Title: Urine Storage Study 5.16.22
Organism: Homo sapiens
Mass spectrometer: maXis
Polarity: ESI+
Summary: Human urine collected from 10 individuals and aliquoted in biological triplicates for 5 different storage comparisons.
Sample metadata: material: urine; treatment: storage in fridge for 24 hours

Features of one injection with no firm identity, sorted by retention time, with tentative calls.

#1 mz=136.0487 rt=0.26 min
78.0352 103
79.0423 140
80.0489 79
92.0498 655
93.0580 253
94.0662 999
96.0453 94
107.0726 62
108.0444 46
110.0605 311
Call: Formula: undetermined. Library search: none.

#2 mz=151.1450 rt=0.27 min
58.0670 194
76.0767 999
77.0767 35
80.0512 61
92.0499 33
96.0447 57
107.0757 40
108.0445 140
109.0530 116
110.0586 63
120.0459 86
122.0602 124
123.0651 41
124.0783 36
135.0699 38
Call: The ion at 76.0767 would be the monomer if this is a proton-bound dimer. Formula: undetermined. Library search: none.

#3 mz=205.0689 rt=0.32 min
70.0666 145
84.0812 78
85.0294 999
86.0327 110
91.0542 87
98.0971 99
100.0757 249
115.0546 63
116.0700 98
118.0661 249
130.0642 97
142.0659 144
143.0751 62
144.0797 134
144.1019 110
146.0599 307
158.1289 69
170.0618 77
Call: Small ions: 142.0659 C10H8N+, 115.0546 C9H7+, 100.0757 C5H10NO+, 91.0542 C7H7+, 84.0812 C5H10N+. Formula: undetermined. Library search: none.

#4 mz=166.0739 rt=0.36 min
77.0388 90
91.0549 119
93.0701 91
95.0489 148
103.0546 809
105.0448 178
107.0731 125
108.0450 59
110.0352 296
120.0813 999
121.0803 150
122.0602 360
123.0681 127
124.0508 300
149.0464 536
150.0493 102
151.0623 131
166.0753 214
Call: Mass differences fit NH3 to 149.0464, HNCO to 123.0681. Small ions: 151.0623 C6H7N4O+, 149.0464 C6H5N4O+, 124.0508 C5H6N3O+, 122.0602 C7H8NO+, 120.0813 C8H10N+, 110.0352 C4H4N3O+, 108.0450 C6H6NO+, 105.0448 C6H5N2+, 103.0546 C8H7+, 93.0701 C7H9+, 91.0549 C7H7+. Formula: undetermined. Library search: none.

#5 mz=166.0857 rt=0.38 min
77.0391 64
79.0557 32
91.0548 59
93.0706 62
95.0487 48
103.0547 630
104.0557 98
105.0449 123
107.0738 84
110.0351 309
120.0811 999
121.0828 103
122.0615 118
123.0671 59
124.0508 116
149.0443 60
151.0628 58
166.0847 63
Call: Mass differences fit CH2O2 to 120.0811. Small ions: 124.0508 C5H6N3O+, 120.0811 C8H10N+, 110.0351 C4H4N3O+, 105.0449 C6H5N2+, 103.0547 C8H7+, 93.0706 C7H9+, 91.0548 C7H7+, 77.0391 C6H5+. Formula: undetermined. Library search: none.

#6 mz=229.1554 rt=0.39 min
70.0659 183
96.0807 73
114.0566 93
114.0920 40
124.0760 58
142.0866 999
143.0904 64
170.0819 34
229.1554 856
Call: [M]+ of C11H21N2O3; best candidate, uncertain: Tmap, CC(C(=O)N1CCCC1C(=O)[O-])[N+](C)(C)C. (p = 0.68).
Ranked candidates: Tmap, CC(C(=O)N1CCCC1C(=O)[O-])[N+](C)(C)C as [M]+: 0.68; C[N+](C)(C)CCC(=O)N1CCCC1C(=O)O as [M]+ (in silico): 0.03; none of these: 0.29
Assigned peaks: 70.0659 = C4H8N+; 96.0807 = C6H10N+; 124.0760 = C7H10NO+; 142.0866 = C7H12NO2+ loss of C4H9NO; 229.1554 = C11H21N2O3+ (precursor)

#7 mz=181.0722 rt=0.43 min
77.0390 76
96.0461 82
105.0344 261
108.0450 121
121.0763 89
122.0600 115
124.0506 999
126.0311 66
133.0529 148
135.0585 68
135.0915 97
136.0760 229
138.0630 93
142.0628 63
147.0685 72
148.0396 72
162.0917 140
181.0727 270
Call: Likely formula C7H8N4O2 ([M+H]+, ion C7H9N4O2+). This scan alone may not settle the call. (p = 0.86).
Assigned peaks: 108.0450 = C6H6NO+ loss of CH3N3O; 124.0506 = C5H6N3O+ loss of C2H3NO; 126.0311 = C4H4N3O2+ loss of C3H5N; 181.0727 = C7H9N4O2+ (precursor)

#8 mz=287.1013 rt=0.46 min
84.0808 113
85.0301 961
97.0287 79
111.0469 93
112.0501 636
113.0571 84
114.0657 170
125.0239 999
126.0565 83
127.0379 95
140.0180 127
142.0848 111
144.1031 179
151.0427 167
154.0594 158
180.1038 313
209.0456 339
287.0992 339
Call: [M+Na]+ of C13H16N2O4, probably Phenylacetylglutamine, NC(=O)CCC(NC(=O)Cc1ccccc1)C(=O)O. This scan alone may not settle the call. (p = 0.85).
Ranked candidates for C13H16N2O4 [M+Na]+: Phenylacetylglutamine, NC(=O)CCC(NC(=O)Cc1ccccc1)C(=O)O: 0.85; none of these: 0.15
Assigned peaks: 84.0808 = C5H10N+; 97.0287 = C5H5O2+; 113.0571 = C4H10NaO2+; 125.0239 = C6H5O3+; 127.0379 = C4H8NaO3+; 144.1031 = C7H14NO2+; 287.0992 = C13H16N2NaO4+ (precursor)

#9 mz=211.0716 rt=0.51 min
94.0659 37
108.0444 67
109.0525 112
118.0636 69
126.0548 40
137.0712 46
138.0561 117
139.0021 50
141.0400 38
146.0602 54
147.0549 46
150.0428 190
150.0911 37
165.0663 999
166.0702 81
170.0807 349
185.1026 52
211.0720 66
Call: Likely formula C9H10N2O4 ([M+H]+, ion C9H11N2O4+). Class: Carboxylic acids and derivatives. (p = 0.80).
Ranked candidates for C9H10N2O4 [M+H]+: 2-[(1-methyl-6-oxopyridine-3-carbonyl)amino]acetic acid, Cn1cc(C(=O)NCC(=O)O)ccc1=O: 0.24; none of these: 0.76
Assigned peaks: 108.0444 = C6H6NO+; 109.0525 = C6H7NO+•; 126.0548 = C6H8NO2+ loss of C3H3NO2; 137.0712 = C7H9N2O+ loss of C2H2O3; 138.0561 = C7H8NO2+ loss of C2H3NO2; 150.0428 = C7H6N2O2+•; 165.0663 = C8H9N2O2+ loss of CH2O2; 211.0720 = C9H11N2O4+ (precursor)

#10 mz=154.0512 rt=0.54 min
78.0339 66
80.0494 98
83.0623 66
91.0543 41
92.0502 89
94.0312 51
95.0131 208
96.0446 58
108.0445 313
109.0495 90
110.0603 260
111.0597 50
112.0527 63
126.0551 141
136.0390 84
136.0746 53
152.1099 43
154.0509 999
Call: Mass differences fit CO2 to 110.0603, CH2O2 to 108.0445. Small ions: 126.0551 C6H8NO2+, 110.0603 C6H8NO+, 108.0445 C6H6NO+, 96.0446 C5H6NO+, 95.0131 C5H3O2+, 92.0502 C6H6N+, 91.0543 C7H7+, 80.0494 C5H6N+, 78.0339 C5H4N+. Formula: undetermined. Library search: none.

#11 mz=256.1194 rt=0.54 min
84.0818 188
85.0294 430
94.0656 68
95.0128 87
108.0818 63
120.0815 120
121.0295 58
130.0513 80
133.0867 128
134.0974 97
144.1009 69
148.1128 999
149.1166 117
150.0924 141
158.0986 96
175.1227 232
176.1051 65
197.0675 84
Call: [M+H]+ of C12H17NO5; best candidate, uncertain: 2-furoylcarnitine, C[N+](C)(C)CC(CC(=O)[O-])OC(=O)c1ccco1. This scan alone may not settle the call. (p = 0.52).
Ranked candidates for C12H17NO5 [M+H]+: 2-furoylcarnitine, C[N+](C)(C)CC(CC(=O)[O-])OC(=O)c1ccco1: 0.52; none of these: 0.48
Assigned peaks: 84.0818 = C5H10N+; 85.0294 = C4H5O2+; 94.0656 = C6H8N+; 95.0128 = C5H3O2+; 108.0818 = C7H10N+; 120.0815 = C8H10N+; 121.0295 = C7H5O2+; 130.0513 = C5H8NO3+; 133.0867 = C6H13O3+; 134.0974 = C9H12N+; 148.1128 = C10H14N+; 150.0924 = C9H12NO+

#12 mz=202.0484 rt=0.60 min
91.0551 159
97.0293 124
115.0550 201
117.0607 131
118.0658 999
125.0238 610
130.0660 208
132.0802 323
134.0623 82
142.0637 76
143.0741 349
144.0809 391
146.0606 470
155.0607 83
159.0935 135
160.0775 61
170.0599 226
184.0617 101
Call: [M+Na]+ of C9H9NO3, probably Hippuric acid, O=C(O)CNC(=O)c1ccccc1. Class: Benzene and substituted derivatives. Another ion of the same compound would help confirm this. (p = 0.74).
Assigned peaks: 91.0551 = C7H7+; 97.0293 = C5H5O2+; 115.0550 = C9H7+ loss of H2NNaO3; 118.0658 = C8H8N+ loss of CHNaO3; 125.0238 = C6H5O3+ loss of C3H4NNa

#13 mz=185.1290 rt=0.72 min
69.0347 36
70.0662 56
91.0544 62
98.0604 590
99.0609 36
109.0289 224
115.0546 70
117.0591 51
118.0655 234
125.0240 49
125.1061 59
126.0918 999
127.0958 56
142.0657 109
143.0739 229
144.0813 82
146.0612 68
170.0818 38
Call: [M+H]+ of C9H16N2O2, probably N-[3-(2-oxopyrrolidin-1-yl)propyl]acetamide, CC(=O)NCCCN1CCCC1=O. (p = 0.77).
Ranked candidates for C9H16N2O2 [M+H]+: N-[3-(2-oxopyrrolidin-1-yl)propyl]acetamide, CC(=O)NCCCN1CCCC1=O: 0.77; none of these: 0.23
Assigned peaks: 70.0662 = C4H8N+ pyrrolinium (proline/pyrrolidine immonium); 91.0544 = C7H7+ loss of C2H10N2O2; 98.0604 = C5H8NO+ loss of C4H9NO; 118.0655 = C8H8N+ loss of CH9NO2; 126.0918 = C7H12NO+ (*CCCN1CCCC1=O)

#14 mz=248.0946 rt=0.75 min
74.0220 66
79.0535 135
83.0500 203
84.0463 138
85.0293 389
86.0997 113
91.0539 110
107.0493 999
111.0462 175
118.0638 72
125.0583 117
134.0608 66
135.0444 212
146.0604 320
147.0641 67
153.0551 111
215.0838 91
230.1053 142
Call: Small ions: 85.0293 C4H5O2+. Formula: undetermined. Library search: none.

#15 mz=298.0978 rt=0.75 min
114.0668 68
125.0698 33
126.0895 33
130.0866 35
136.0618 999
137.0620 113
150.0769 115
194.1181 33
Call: [M+H]+ of C11H15N5O3S; probably 5'-methylthioadenosine, CSCC1OC(n2cnc3c(N)ncnc32)C(O)C1O or a near isomer. (p = 0.74).
Ranked candidates for C11H15N5O3S [M+H]+: 5'-methylthioadenosine, CSCC1OC(n2cnc3c(N)ncnc32)C(O)C1O: 0.38; none of these: 0.62
Assigned peaks: 114.0668 = C4H8N3O+; 136.0618 = C5H6N5+

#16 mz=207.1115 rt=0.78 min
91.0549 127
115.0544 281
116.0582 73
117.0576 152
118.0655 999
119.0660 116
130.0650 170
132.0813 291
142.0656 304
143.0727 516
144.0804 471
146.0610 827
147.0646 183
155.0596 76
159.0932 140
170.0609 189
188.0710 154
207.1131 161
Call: Small ions: 132.0813 C9H10N+, 118.0655 C8H8N+, 115.0544 C9H7+, 91.0549 C7H7+. Formula: undetermined. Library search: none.

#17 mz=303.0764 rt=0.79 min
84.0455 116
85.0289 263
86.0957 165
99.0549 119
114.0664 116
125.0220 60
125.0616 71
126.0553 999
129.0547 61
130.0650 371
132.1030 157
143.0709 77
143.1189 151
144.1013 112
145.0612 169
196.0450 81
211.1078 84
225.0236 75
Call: Small ions: 145.0612 C5H9N2O3+, 143.1189 C7H15N2O+, 143.0709 C7H11O3+, 126.0553 C6H8NO2+, 114.0664 C4H8N3O+, 85.0289 C4H5O2+. Formula: undetermined. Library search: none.

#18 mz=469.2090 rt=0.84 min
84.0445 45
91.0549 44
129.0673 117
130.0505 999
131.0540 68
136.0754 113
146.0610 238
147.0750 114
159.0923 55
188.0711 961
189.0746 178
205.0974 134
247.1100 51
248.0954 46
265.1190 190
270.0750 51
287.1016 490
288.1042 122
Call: Tentative composition C24H29N4O6+. Class: Carboxylic acids and derivatives. This scan alone may not settle the call. (p = 0.74).
Assigned peaks: 84.0445 = C4H6NO+; 91.0549 = C7H7+; 129.0673 = C5H9N2O2+; 130.0505 = C5H8NO3+; 136.0754 = C8H10NO+; 146.0610 = C9H8NO+; 159.0923 = C10H11N2+; 188.0711 = C11H10NO2+; 205.0974 = C11H13N2O2+; 265.1190 = C13H17N2O4+

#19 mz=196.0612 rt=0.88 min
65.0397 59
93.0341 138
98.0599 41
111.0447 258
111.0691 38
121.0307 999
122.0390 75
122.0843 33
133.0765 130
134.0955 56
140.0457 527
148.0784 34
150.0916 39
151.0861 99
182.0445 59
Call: Composition C9H10NO4+; not identified further. This scan alone may not settle the call.

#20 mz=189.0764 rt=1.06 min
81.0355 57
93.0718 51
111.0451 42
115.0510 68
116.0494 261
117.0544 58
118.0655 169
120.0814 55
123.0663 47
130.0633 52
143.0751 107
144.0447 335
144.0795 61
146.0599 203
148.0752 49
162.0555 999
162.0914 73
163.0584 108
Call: Tentative composition C8H13O5+. Another ion of the same compound would help confirm this. Much of the strong signal is not assigned to this ion.

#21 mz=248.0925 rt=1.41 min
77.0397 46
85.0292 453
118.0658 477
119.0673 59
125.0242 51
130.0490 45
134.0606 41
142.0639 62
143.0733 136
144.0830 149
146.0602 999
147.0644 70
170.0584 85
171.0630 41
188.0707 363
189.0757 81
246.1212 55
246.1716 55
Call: Likely formula C13H13NO4 ([M+H]+, ion C13H14NO4+). (p = 0.80).
Assigned peaks: 77.0397 = C6H5+; 85.0292 = C4H5O2+; 118.0658 = C8H8N+; 125.0242 = C6H5O3+; 134.0606 = C8H8NO+; 143.0733 = C10H9N+•; 146.0602 = C9H8NO+; 188.0707 = C11H10NO2+ loss of C2H4O2

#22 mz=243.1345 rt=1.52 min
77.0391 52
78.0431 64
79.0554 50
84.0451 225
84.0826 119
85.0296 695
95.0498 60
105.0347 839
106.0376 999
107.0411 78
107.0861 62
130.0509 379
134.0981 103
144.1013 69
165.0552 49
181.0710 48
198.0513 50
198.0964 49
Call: Likely formula C11H18N2O4 ([M+H]+, ion C11H19N2O4+). Class: Carboxylic acids and derivatives. This scan alone may not settle the call. (p = 0.91).
Ranked candidates for C11H18N2O4 [M+H]+: 5-amino-2-(hex-2-enoylamino)-5-oxopentanoic acid, CCCC=CC(=O)NC(CCC(N)=O)C(=O)O (in silico): 0.17; none of these: 0.83
Assigned peaks: 77.0391 = C6H5+; 79.0554 = C6H7+; 84.0451 = C4H6NO+; 85.0296 = C4H5O2+; 95.0498 = C6H7O+; 105.0347 = C7H5O+; 107.0861 = C8H11+; 130.0509 = C5H8NO3+; 165.0552 = C9H9O3+ loss of C2H10N2O

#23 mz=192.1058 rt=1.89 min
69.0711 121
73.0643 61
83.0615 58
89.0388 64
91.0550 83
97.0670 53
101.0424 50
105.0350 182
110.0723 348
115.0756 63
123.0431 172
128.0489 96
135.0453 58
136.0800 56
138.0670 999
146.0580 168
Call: Tentative composition C8H18NO2S+. This spectrum alone may not be enough to confirm it. Much of the strong signal is not assigned to this ion.

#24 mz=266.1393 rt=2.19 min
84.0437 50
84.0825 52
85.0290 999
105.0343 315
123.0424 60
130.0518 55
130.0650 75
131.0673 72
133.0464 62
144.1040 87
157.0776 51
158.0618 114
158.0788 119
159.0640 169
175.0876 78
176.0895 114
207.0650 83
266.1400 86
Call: Composition C14H20NO4+; not identified further. This scan alone may not settle the call. (p = 0.98).
Assigned peaks: 85.0290 = C4H5O2+; 105.0343 = C7H5O+; 130.0650 = C9H8N+; 266.1400 = C14H20NO4+ (precursor)

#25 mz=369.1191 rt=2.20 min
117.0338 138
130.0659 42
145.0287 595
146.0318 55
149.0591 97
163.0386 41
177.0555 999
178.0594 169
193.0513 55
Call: [M+H]+ of C17H20O9; best candidate, uncertain: 3-O-Feruloylquinic acid, COc1cc(C=CC(=O)OC2CC(O)(C(=O)O)CC(O)C2O)ccc1O. Class: Organooxygen compounds. (p = 0.68).
Ranked candidates for C17H20O9 [M+H]+: 3-O-Feruloylquinic acid, COc1cc(C=CC(=O)OC2CC(O)(C(=O)O)CC(O)C2O)ccc1O: 0.68; COc1ccc(C=CC(=O)OC2CC(O)(C(=O)O)CC(O)C2O)cc1O: 0.08; 4-Feruloylquinic acid, COc1cc(C=CC(=O)OC2C(O)CC(O)(C(=O)O)CC2O)ccc1O: 0.04; none of these: 0.20
Assigned peaks: 117.0338 = C8H5O+; 145.0287 = C9H5O2+; 177.0555 = C10H9O3+; 193.0513 = C10H9O4+
